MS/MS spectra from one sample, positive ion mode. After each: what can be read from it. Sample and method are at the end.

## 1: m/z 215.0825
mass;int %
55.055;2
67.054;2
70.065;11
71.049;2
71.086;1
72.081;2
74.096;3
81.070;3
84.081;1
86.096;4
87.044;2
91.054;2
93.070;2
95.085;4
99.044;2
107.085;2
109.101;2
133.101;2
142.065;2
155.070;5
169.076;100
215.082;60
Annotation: C12H11N2O2+; most likely C12H10N2O2 as [M+H]+. No structure assigned. Confidence 0.83. Elutes at 203 s.
Chance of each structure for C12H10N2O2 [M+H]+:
  4,9-dihydro-3H-pyrido[3,4-b]indole-3-carboxylic acid, O=C(O)C1Cc2c([nH]c3ccccc23)C=N1, p=0.18
  O=C(O)C1=C2N=c3ccccc3=C2CCN1 (in silico), p=0.03
  none of these, p=0.79
Assigned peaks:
  m/z 215.082 precursor
  m/z 169.076 C11H9N2+ (loss of CH2O2)

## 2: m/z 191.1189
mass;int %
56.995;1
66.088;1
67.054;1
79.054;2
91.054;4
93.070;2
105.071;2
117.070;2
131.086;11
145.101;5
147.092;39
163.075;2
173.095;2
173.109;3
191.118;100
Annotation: Ion formula probably C11H15N2O+. Confidence 0.53. Elutes at 210 s.
Assigned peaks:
  m/z 191.118 precursor
  m/z 147.092 C9H11N2+ (loss of C2H4O)
  m/z 131.086 C10H11+ (loss of CH4N2O)
  m/z 117.070 C9H9+ (loss of C2H6N2O)
  m/z 105.071 C8H9+ (loss of C3H6N2O)
  m/z 93.070 C7H9+ (loss of C4H6N2O)
  m/z 91.054 C7H7+
  m/z 79.054 C6H7+

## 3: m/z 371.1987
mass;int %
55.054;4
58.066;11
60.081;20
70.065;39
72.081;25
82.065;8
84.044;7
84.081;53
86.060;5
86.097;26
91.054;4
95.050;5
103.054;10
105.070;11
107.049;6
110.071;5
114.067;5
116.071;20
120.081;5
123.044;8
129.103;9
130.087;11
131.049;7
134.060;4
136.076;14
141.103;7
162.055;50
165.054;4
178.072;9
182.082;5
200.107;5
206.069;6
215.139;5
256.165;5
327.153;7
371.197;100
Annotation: C21H27N2O4+; most likely C21H27N2O4 as [M]+. No structure assigned. Confidence 0.77. Elutes at 217 s.
Chance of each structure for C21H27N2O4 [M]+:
  C[N+](C)(C)C(Cc1ccccc1)C(=O)NC(Cc1ccc(O)cc1)C(=O)O (in silico), p=0.19
  none of these, p=0.81
Assigned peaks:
  m/z 371.197 precursor
  m/z 215.139 C10H19N2O3+
  m/z 206.069 C10H10N2O3+•
  m/z 200.107 C13H14NO+
  m/z 182.082 C9H12NO3+
  m/z 165.054 C9H9O3+
  m/z 162.055 C9H8NO2+
  m/z 141.103 C7H13N2O+
  m/z 136.076 C8H10NO+
  m/z 134.060 C8H8NO+
  m/z 131.049 C9H7O+
  m/z 130.087 C6H12NO2+
  m/z 129.103 C6H13N2O+
  m/z 123.044 C7H7O2+
  m/z 120.081 C8H10N+
  m/z 116.071 C5H10NO2+
  m/z 107.049 C7H7O+
  m/z 105.070 C8H9+
  m/z 103.054 C8H7+
  m/z 95.050 C6H7O+
  m/z 91.054 C7H7+
  m/z 86.097 C5H12N+
  m/z 86.060 C4H8NO+
  m/z 84.081 C5H10N+
  m/z 84.044 C4H6NO+
  m/z 82.065 C5H8N+
  m/z 72.081 C4H10N+
  m/z 70.065 C4H8N+
  m/z 60.081 C3H10N+
  m/z 58.066 C3H8N+
  m/z 55.054 C4H7+

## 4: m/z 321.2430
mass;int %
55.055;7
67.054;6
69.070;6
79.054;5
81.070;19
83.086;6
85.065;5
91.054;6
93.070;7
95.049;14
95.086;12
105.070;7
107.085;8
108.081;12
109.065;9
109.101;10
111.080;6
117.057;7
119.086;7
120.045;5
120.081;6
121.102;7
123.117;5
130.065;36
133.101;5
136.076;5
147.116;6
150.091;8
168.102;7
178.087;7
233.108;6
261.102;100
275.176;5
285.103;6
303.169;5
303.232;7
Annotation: Composition C20H33O3+; not identified further. Some main peaks are unassigned, so the spectrum may be mixed. Elutes at 309 s.

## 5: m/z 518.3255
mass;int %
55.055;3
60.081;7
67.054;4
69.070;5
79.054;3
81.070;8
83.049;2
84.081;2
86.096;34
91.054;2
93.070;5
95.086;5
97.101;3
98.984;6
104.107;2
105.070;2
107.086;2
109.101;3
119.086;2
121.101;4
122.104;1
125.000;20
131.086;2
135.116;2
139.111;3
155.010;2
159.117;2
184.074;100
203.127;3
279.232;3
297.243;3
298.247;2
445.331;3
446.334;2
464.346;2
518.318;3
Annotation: C26H49NO7P+; most likely C26H48NO7P as [M+H]+. No structure assigned. Likely class: Glycerophospholipids. Confidence 0.74. Elutes at 407 s.
Assigned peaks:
  m/z 518.318 precursor
  m/z 184.074 C5H15NO4P+
  m/z 125.000 C2H6O4P+
  m/z 98.984 H4O4P+
  m/z 95.086 C7H11+
  m/z 93.070 C7H9+
  m/z 86.096 C5H12N+
  m/z 81.070 C6H9+
  m/z 69.070 C5H9+
  m/z 67.054 C5H7+
  m/z 60.081 C3H10N+

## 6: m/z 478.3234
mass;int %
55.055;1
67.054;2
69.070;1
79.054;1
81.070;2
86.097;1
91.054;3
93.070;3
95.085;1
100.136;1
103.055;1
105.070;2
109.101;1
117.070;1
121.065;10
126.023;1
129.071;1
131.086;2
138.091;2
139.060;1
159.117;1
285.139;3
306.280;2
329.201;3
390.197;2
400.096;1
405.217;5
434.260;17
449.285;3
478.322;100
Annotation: Tentatively CCN=C1C=CC(=C(c2ccc(N(CC)CC)cc2)c2ccc(N(CC)CC)cc2)c2ccccc21 (C33H39N3, [M+H]+). Confidence 0.50. Elutes at 416 s.
Chance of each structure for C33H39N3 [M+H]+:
  CCN=C1C=CC(=C(c2ccc(N(CC)CC)cc2)c2ccc(N(CC)CC)cc2)c2ccccc21, p=0.50
  none of these, p=0.50
Assigned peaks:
  m/z 478.322 precursor
  m/z 434.260 C30H32N3+ (loss of C3H8)
  m/z 329.201 C23H25N2+
  m/z 285.139 C20H17N2+
  m/z 159.117 C12H15+
  m/z 131.086 C10H11+
  m/z 129.071 C10H9+
  m/z 117.070 C9H9+
  m/z 109.101 C8H13+
  m/z 105.070 C8H9+
  m/z 103.055 C8H7+
  m/z 95.085 C7H11+
  m/z 93.070 C7H9+
  m/z 91.054 C7H7+
  m/z 86.097 C5H12N+
  m/z 81.070 C6H9+
  m/z 79.054 C6H7+
  m/z 69.070 C5H9+
  m/z 67.054 C5H7+
  m/z 55.055 C4H7+

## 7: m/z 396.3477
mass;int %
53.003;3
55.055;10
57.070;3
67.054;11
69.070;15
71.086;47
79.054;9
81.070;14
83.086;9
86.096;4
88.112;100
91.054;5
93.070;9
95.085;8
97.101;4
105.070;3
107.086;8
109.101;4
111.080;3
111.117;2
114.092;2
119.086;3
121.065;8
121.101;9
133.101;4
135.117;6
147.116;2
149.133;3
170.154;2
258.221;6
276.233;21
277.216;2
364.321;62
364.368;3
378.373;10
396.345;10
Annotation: C24H46NO3+; most likely C24H45NO3 as [M+H]+. No structure assigned. Confidence 0.88. Elutes at 497 s.
Assigned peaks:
  m/z 396.345 precursor
  m/z 364.321 C23H42NO2+ (loss of CH4O)
  m/z 135.117 C10H15+
  m/z 133.101 C10H13+
  m/z 121.101 C9H13+
  m/z 121.065 C8H9O+
  m/z 107.086 C8H11+
  m/z 95.085 C7H11+
  m/z 93.070 C7H9+
  m/z 91.054 C7H7+
  m/z 88.112 C5H14N+
  m/z 83.086 C6H11+
  m/z 81.070 C6H9+
  m/z 79.054 C6H7+
  m/z 71.086 C5H11+
  m/z 69.070 C5H9+
  m/z 67.054 C5H7+
  m/z 55.055 C4H7+

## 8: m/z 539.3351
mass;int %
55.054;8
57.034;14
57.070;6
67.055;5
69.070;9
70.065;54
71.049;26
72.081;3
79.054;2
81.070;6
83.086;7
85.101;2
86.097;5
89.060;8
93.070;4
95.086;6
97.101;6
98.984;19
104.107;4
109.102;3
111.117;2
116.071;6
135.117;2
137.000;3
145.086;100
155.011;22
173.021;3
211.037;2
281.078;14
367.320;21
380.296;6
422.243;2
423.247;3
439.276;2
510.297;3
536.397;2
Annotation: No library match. No formula scored well. Fragments with one fitting formula: 145.086 C7H13O3+, 116.071 C5H10NO2+, 97.101 C7H13+, 95.086 C7H11+, 89.060 C4H9O2+, 83.086 C6H11+, 81.070 C6H9+, 71.049 C4H7O+, 70.065 C4H8N+, 69.070 C5H9+, 57.070 C4H9+, 57.034 C3H5O+, 55.054 C4H7+. Often a marker: 70.065 (proline immonium); isomers are possible. Elutes at 499 s.

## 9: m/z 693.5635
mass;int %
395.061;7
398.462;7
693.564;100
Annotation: Ion formula probably C40H78NaO7+. Another ion of the same compound would help confirm this. Elutes at 548 s.

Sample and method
Organism or sample type: Mus musculus
MS platform: Q Exactive
Study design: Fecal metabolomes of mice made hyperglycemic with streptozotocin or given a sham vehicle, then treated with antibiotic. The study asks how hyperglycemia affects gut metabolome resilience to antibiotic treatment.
Method: Q Exactive
Strain: C57BL/6J
Material: feces
Study: Hyperglycemic Gut Antibiotic Resilience
Accession: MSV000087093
